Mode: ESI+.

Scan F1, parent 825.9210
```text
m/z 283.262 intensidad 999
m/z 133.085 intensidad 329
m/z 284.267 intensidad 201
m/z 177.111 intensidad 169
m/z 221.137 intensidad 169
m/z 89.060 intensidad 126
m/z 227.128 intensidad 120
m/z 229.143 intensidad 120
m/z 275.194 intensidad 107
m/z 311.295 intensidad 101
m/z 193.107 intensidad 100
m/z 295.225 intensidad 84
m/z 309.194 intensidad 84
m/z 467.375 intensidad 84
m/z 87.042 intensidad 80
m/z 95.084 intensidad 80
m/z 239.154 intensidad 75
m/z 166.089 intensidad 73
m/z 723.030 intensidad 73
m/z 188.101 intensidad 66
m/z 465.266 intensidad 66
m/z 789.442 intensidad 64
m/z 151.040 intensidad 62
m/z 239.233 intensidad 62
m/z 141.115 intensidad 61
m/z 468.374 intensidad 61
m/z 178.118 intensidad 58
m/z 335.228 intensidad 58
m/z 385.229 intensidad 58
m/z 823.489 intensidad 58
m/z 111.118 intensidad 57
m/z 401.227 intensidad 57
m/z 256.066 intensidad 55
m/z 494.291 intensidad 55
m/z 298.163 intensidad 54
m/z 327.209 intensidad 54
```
Small ions: 111.118 C8H15+, 89.060 C4H9O2+. RT = 6.7 min

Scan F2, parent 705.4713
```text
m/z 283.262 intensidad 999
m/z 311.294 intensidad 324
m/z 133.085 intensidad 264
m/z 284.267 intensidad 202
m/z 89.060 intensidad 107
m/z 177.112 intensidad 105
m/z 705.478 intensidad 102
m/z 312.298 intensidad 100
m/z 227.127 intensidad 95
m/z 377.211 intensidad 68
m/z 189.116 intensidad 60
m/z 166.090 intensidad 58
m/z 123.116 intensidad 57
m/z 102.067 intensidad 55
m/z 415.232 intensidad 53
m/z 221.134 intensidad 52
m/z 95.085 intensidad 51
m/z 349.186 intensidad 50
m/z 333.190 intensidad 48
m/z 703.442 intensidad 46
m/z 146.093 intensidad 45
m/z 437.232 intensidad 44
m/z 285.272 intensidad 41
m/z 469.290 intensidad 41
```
Small ions: 123.116 C9H15+, 89.060 C4H9O2+. RT = 7.0 min

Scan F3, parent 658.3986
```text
m/z 133.087 intensidad 999
m/z 177.112 intensidad 555
m/z 89.060 intensidad 327 "C4H9O2+"
m/z 221.138 intensidad 190 "C10H21O5+"
m/z 87.044 intensidad 162 "C4H7O2+"
m/z 102.067 intensidad 158
m/z 146.094 intensidad 140
m/z 283.172 intensidad 140
m/z 131.072 intensidad 132 "C9H9N+•"
m/z 117.092 intensidad 131 "C6H13O2+"
m/z 90.062 intensidad 119
m/z 437.235 intensidad 111
m/z 265.170 intensidad 106
m/z 190.121 intensidad 100
m/z 115.075 intensidad 94 "C6H11O2+"
m/z 134.089 intensidad 90
m/z 195.123 intensidad 87 "C8H19O5+"
m/z 393.212 intensidad 82 "C18H33O9+"
m/z 567.295 intensidad 82
m/z 481.259 intensidad 81
m/z 178.117 intensidad 79
m/z 239.148 intensidad 78 "C10H23O6+"
m/z 569.309 intensidad 73
m/z 139.074 intensidad 69
m/z 175.097 intensidad 69 "C8H15O4+"
m/z 184.071 intensidad 69
m/z 419.224 intensidad 66
m/z 227.124 intensidad 65
m/z 107.085 intensidad 61 "C8H11+"
m/z 349.181 intensidad 61 "C23H25O3+"
m/z 551.308 intensidad 61
m/z 159.099 intensidad 57
m/z 166.089 intensidad 57
m/z 437.158 intensidad 57
m/z 525.286 intensidad 57
m/z 644.186 intensidad 57
```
Ion formula probably C30H60NO14+. (p = 0.58). RT = 4.6 min

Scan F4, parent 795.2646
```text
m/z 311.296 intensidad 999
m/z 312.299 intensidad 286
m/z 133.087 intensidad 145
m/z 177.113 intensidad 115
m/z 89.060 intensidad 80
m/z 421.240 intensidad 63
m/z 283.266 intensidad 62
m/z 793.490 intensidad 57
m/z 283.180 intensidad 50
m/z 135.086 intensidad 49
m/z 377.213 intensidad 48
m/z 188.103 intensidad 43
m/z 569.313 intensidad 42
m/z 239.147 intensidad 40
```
Small ions: 89.060 C4H9O2+. RT = 7.2 min

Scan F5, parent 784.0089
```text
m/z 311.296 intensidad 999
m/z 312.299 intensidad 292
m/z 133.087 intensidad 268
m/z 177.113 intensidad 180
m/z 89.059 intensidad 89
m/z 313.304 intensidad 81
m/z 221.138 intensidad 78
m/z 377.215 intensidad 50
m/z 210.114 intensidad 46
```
Small ions: 89.059 C4H9O2+. RT = 7.2 min

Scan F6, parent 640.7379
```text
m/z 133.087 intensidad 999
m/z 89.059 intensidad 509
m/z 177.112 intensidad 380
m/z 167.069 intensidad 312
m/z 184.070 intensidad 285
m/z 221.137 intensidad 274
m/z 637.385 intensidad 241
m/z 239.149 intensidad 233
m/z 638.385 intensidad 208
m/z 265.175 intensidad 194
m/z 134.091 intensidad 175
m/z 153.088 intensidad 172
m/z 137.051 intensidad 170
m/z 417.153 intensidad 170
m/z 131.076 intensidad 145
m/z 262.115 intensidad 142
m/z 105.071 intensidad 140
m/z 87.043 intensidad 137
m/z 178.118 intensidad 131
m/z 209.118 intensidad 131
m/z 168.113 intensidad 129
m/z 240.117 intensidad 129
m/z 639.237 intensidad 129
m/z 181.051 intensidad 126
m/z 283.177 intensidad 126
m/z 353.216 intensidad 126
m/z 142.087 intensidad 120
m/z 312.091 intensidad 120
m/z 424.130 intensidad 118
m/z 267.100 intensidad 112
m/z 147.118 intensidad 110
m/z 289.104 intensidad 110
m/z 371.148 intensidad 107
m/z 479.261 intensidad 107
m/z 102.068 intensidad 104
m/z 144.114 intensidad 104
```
Small ions: 142.087 C7H12NO2+, 105.071 C8H9+, 89.059 C4H9O2+. RT = 4.0 min

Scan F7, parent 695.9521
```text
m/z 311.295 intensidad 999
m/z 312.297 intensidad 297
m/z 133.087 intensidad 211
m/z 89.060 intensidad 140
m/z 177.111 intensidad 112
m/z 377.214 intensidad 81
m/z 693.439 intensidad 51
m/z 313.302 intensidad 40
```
Small ions: 89.060 C4H9O2+. RT = 7.3 min

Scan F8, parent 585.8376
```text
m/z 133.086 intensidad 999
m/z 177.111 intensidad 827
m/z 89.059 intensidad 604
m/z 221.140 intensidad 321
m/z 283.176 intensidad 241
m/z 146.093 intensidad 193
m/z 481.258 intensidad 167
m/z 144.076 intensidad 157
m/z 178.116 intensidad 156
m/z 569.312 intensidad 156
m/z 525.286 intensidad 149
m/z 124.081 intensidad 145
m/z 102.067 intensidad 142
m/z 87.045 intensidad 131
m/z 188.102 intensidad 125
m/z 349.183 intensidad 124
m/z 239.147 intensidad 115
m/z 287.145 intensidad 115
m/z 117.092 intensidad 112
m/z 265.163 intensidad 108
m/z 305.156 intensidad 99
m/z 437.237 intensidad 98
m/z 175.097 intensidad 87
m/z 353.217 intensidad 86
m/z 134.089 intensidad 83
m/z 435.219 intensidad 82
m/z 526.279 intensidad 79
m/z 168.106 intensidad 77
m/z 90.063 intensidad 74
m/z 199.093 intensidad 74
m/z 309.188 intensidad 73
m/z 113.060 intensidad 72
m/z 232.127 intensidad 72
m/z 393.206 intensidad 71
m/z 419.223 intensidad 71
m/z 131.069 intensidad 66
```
Small ions: 144.076 C5H10N3O2+, 117.092 C6H13O2+, 113.060 C6H9O2+, 89.059 C4H9O2+, 87.045 C4H7O2+. RT = 4.4 min

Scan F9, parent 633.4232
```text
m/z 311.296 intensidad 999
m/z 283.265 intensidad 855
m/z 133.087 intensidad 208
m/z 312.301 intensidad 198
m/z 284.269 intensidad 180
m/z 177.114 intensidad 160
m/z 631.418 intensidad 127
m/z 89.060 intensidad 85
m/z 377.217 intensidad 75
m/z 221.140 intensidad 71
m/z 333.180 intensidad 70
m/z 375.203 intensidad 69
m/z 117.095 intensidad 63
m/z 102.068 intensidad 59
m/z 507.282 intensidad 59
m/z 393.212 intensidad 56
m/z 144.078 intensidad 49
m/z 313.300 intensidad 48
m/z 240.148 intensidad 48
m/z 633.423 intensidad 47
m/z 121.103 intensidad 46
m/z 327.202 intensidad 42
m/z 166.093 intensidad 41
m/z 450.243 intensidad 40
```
Small ions: 89.060 C4H9O2+. RT = 7.2 min

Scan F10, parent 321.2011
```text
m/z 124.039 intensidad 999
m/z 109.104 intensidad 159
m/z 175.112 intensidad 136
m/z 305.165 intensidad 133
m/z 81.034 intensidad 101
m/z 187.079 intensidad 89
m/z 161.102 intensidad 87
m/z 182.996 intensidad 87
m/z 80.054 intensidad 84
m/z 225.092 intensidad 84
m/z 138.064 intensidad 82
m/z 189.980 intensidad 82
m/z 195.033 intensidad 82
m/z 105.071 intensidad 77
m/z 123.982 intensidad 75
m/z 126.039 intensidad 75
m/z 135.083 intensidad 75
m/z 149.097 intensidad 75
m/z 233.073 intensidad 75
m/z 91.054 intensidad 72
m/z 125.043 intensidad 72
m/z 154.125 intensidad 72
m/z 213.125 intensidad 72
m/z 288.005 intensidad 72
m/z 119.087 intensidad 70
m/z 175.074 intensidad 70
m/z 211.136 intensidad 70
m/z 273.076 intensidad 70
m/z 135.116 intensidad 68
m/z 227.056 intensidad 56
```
Small ions: 149.097 C10H13O+, 135.116 C10H15+, 105.071 C8H9+, 91.054 C7H7+, 81.034 C5H5O+. RT = 4.6 min

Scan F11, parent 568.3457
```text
m/z 133.086 intensidad 999
m/z 177.111 intensidad 616
m/z 89.060 intensidad 503 "C4H9O2+"
m/z 566.373 intensidad 438
m/z 251.127 intensidad 305 "C14H19O4+"
m/z 565.375 intensidad 295
m/z 102.068 intensidad 279
m/z 87.043 intensidad 216 "C4H7O2+"
m/z 131.068 intensidad 188
m/z 283.174 intensidad 177 "C12H27O7+"
m/z 497.320 intensidad 164
m/z 195.128 intensidad 159
m/z 221.135 intensidad 138
m/z 565.313 intensidad 136
m/z 565.333 intensidad 136
m/z 175.098 intensidad 133 "C8H15O4+"
m/z 131.086 intensidad 128 "C10H11+"
m/z 134.086 intensidad 117
m/z 80.054 intensidad 115
m/z 341.132 intensidad 115
m/z 177.059 intensidad 112
m/z 251.080 intensidad 112 "C12H13NO5+•"
m/z 291.204 intensidad 112
m/z 350.188 intensidad 112
m/z 466.925 intensidad 112
m/z 479.255 intensidad 112
m/z 566.304 intensidad 112
m/z 184.070 intensidad 110
m/z 392.211 intensidad 107
m/z 227.129 intensidad 104 "C12H19O4+"
m/z 190.117 intensidad 102
m/z 262.124 intensidad 102 "C18H16NO+"
m/z 262.931 intensidad 102
m/z 481.267 intensidad 102 "C25H39NO8+•"
m/z 145.031 intensidad 99
m/z 161.064 intensidad 99
```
Ion formula probably C30H50NO9+. The call may need more than this one scan. (p = 0.68). RT = 4.5 min

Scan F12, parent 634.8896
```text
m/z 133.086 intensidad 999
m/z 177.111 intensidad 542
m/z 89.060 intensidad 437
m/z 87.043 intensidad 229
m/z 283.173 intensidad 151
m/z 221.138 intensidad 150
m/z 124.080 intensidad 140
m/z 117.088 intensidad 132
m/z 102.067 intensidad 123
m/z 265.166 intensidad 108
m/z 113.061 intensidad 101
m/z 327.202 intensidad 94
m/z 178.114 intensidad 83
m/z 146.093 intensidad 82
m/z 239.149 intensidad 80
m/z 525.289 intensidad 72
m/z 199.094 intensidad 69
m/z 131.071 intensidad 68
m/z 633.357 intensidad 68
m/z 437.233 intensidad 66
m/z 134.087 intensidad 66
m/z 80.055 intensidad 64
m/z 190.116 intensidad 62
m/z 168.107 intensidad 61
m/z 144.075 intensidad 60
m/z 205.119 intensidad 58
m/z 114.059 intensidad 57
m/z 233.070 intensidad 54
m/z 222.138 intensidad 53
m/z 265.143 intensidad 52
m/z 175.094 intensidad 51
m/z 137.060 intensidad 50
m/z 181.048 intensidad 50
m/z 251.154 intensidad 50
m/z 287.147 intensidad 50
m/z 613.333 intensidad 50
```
Small ions: 131.071 C6H11O3+, 89.060 C4H9O2+. RT = 4.5 min

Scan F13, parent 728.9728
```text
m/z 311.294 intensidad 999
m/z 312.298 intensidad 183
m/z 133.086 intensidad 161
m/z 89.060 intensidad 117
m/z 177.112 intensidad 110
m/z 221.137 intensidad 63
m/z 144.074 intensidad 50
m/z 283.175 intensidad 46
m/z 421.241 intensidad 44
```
Small ions: 89.060 C4H9O2+. RT = 7.3 min

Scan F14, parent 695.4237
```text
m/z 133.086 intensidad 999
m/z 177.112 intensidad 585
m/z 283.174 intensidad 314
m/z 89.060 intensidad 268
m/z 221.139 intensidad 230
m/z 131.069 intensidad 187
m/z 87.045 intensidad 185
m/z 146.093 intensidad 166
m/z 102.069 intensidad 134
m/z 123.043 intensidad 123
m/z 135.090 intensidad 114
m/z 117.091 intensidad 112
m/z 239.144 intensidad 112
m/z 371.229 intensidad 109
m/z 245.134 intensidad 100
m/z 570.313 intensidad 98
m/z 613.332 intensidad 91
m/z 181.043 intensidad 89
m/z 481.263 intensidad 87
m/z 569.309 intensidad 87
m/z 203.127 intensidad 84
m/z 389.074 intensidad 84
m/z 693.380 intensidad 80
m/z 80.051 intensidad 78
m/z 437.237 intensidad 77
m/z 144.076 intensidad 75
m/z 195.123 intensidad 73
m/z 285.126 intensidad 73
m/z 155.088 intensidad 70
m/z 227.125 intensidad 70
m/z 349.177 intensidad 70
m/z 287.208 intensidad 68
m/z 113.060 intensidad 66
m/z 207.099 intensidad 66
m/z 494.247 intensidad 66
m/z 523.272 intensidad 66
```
Small ions: 144.076 C5H10N3O2+, 89.060 C4H9O2+. RT = 4.3 min

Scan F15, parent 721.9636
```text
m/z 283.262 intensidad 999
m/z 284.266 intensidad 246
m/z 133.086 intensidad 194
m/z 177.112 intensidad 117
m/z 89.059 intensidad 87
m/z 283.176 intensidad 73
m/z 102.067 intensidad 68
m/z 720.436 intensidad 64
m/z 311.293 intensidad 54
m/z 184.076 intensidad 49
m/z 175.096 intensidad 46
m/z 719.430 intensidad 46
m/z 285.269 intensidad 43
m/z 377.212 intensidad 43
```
Small ions: 89.059 C4H9O2+. RT = 6.8 min

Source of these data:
Sample origin: Homo sapiens
MS platform: maXis
Treatment: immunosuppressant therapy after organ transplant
Extract: methanol 100%
Side: Right
Time: clinic visit
Method: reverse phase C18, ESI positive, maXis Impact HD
Material: face skin swab
Clinical group: transplant recipients, chronic illness
Study: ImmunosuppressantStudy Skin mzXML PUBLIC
